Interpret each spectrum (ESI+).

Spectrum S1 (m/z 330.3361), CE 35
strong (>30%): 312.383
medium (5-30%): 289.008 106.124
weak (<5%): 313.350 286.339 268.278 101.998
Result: Ion formula probably C20H44NO2+. Much of the strong signal is not assigned to this ion. tR 2699 s.

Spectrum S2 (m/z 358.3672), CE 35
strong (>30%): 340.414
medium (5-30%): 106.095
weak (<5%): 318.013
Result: Ion formula probably C22H48NO2+. Much of the strong signal is not assigned to this ion. tR 2714 s.

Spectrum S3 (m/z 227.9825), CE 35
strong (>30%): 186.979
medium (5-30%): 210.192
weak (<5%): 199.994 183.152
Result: Tentative formulas, best first: C6H8Cl2NO4+ (56% of fragment height). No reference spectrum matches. The spectrum may be mixed. tR 2716 s.

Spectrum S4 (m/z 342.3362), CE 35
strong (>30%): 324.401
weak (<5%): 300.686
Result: Ion formula probably C21H44NO2+. Much of the strong signal is not assigned to this ion. tR 2730 s.

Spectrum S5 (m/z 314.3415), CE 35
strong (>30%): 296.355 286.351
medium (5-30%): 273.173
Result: Ion formula probably C20H44NO+. Much of the strong signal is not assigned to this ion. tR 2731 s.

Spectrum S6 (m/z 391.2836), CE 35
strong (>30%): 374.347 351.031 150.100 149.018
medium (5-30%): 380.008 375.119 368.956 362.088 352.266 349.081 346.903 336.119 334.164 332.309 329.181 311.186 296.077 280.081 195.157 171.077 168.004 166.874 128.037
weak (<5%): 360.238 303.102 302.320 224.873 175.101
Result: Ion formula probably C24H39O4+. Much of the strong signal is not assigned to this ion. tR 2745 s.

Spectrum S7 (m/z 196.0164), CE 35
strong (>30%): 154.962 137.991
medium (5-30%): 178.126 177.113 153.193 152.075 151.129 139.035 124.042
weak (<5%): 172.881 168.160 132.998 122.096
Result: Likely inorganic or metal-containing ion. A better scan would help confirm this. (p = 0.78) The spectrum may be mixed. tR 2748 s.

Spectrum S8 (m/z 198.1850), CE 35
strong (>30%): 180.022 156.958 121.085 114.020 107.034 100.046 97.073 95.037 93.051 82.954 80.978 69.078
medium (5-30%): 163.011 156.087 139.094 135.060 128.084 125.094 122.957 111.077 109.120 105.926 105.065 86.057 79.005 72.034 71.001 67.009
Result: Ion formula probably C12H24NO+. Much of the strong signal is not assigned to this ion. The spectrum may be mixed. tR 2749 s.

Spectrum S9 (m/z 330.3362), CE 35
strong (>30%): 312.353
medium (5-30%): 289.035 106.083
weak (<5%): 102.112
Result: Ion formula probably C20H44NO2+. Much of the strong signal is not assigned to this ion. tR 2749 s.

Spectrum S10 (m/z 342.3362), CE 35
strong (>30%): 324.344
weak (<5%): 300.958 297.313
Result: Ion formula probably C21H44NO2+. Much of the strong signal is not assigned to this ion. tR 2783 s.

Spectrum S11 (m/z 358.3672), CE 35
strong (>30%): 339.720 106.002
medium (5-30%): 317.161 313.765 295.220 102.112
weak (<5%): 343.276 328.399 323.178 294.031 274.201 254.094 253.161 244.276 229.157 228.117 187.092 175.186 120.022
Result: Ion formula probably C22H48NO2+. Much of the strong signal is not assigned to this ion. tR 2784 s.

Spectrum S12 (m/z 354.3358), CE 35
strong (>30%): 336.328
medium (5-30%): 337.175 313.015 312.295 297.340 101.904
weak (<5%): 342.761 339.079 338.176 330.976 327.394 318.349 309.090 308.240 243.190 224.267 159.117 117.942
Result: Ion formula probably C22H44NO2+. tR 2793 s.

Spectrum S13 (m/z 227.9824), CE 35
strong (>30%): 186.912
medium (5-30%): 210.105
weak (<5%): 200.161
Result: Likely inorganic or metal-containing ion. A better scan would help confirm this. (p = 0.78). tR 2797 s.

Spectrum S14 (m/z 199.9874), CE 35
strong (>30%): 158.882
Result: Likely inorganic or metal-containing ion. (p = 0.65) The spectrum may be mixed. tR 2802 s.

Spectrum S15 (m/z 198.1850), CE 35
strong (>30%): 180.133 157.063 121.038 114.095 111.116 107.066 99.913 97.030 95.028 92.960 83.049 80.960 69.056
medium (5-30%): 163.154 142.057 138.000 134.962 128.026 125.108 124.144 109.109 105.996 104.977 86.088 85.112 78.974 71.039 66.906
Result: Ion formula probably C12H24NO+. Much of the strong signal is not assigned to this ion. The spectrum may be mixed. tR 2802 s.

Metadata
Mass spectrometer: LTQ-FT (Thermo Fisher Scientific)
Run details: blank or medium control
Title: LC-MS analysis of parsley
Accession: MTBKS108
